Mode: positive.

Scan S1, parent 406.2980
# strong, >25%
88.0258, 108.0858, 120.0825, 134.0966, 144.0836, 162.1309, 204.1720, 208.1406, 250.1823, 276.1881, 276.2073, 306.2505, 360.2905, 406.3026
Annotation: Ion formula probably C24H40NO4+. Much of the strong signal is not assigned to this ion. RT 8.4 min.

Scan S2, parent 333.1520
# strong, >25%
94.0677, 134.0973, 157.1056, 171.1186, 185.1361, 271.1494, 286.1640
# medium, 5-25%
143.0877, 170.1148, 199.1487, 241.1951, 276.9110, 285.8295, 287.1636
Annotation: Low-mass fragments fit 171.1186 C13H15+. No formula scored well. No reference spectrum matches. RT 8.4 min.

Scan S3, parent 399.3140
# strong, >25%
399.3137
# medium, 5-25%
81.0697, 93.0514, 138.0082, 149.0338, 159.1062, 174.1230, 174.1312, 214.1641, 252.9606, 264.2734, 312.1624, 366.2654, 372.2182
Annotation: Low-mass fragments fit 81.0697 C6H9+. No formula scored well. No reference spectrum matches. RT 8.4 min.

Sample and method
Sample origin: Bacillus velezensis and Burkholderia glumae
Mass spectrometer: Xevo G2 Q-Tof
Preparation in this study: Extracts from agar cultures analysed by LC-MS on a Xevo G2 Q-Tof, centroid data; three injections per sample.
Treatment: co-culture with B. glumae
Setting: co-culture zone, B. velezensis side
Data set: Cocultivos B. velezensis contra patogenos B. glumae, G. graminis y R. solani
Keywords: coculture
